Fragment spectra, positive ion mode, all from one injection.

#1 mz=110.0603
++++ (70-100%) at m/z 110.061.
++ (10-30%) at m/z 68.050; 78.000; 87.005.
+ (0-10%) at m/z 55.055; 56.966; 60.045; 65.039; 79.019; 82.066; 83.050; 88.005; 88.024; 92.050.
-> Ion formula probably C6H8NO+. Confidence 0.55. Retention time: 497 s.
Peaks: 110.061 C6H8NO+ precursor; 83.050 C5H7O+; 82.066 C5H8N+; 79.019 C5H3O+; 68.050 C4H6N+; 55.055 C4H7+

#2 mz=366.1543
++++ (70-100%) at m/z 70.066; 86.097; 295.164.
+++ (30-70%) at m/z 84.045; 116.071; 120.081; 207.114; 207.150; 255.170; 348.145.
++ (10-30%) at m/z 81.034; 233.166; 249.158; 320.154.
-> Ion formula probably C18H24NO7+. Confidence 0.79. Retention time: 497 s.
Peaks: 348.145 C18H22NO6+; 120.081 C8H10N+; 116.071 C5H10NO2+; 86.097 C5H12N+; 84.045 C4H6NO+; 81.034 C5H5O+; 70.066 C4H8N+

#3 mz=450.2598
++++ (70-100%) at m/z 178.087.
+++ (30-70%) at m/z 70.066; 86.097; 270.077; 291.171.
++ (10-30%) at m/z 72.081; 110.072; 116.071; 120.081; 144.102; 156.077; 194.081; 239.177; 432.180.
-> Formula candidates: C23H36N3O6+, score 0.53. The first would be C23H35N3O6 as [M+H]+. Under C23H36N3O6+: assigned ions: 291.171 C16H23N2O3+, 239.177 C13H23N2O2+, 194.081 C10H12NO3+, 178.087 C10H12NO2+, 156.077 C6H10N3O2+, 144.102 C7H14NO2+, 120.081 C8H10N+, 116.071 C5H10NO2+, 110.072 C5H8N3+, 86.097 C5H12N+, 72.081 C4H10N+, 70.066 C4H8N+. Retention time: 497 s.

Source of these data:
Source given for the study: cereal vinegar sediment (food)
Acquired on: Q Exactive HF-X
Study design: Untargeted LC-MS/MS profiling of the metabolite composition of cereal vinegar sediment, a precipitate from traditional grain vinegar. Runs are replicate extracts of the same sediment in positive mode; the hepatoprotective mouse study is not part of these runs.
Sample: extract: 80% methanol; method: positive mode, HSS T3, Q Exactive HF-X; material: cereal vinegar sediment
Dataset: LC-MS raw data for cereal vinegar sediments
